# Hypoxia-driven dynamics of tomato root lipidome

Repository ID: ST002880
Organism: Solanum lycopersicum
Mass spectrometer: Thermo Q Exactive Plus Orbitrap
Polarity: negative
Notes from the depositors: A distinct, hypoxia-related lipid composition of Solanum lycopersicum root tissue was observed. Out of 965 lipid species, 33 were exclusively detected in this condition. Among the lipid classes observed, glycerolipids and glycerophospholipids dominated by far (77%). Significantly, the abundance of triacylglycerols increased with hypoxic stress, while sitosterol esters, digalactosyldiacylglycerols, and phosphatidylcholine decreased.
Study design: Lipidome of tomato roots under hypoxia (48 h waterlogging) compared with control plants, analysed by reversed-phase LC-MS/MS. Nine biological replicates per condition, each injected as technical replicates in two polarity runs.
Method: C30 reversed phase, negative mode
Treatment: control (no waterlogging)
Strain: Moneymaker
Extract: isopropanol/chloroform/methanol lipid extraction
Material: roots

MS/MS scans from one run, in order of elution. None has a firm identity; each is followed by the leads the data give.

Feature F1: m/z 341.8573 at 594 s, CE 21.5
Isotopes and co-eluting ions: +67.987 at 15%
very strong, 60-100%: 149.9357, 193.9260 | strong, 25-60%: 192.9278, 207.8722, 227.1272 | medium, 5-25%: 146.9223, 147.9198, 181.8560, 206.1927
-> Reads as inorganic or metal-containing ion. (p = 0.80)

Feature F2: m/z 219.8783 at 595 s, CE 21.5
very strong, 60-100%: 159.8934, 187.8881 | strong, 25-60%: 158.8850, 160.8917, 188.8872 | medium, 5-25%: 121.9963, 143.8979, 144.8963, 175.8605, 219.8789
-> Reads as inorganic or metal-containing ion. (p = 0.80)

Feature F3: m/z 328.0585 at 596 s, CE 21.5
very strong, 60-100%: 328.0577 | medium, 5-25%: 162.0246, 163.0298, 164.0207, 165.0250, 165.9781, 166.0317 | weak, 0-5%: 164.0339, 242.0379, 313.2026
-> Ion C16H14N3OS2-, likely [M-H]- of C16H15N3OS2; structure open. (p = 0.73)

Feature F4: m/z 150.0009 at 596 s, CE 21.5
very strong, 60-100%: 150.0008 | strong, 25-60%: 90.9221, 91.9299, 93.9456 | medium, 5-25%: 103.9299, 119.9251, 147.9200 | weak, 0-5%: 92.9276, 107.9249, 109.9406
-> Reads as inorganic or metal-containing ion. (p = 0.80) The spectrum may be mixed.

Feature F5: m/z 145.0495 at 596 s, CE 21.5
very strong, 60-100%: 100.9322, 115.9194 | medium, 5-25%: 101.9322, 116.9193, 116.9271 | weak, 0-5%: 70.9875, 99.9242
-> Reads as inorganic or metal-containing ion. (p = 0.80) The spectrum may be mixed.

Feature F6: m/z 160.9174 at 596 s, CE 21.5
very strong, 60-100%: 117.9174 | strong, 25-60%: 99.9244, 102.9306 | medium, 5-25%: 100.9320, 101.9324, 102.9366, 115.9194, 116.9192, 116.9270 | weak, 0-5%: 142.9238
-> Reads as inorganic or metal-containing ion. (p = 0.80) The spectrum may be mixed.

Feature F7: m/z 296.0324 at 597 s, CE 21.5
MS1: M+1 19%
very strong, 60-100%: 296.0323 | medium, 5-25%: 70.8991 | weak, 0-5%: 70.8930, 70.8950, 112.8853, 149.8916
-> Reads as inorganic or metal-containing ion. (p = 0.65)

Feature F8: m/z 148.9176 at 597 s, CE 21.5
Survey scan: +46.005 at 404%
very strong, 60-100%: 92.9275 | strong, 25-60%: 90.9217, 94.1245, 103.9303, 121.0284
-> Reads as inorganic or metal-containing ion. (p = 0.80)
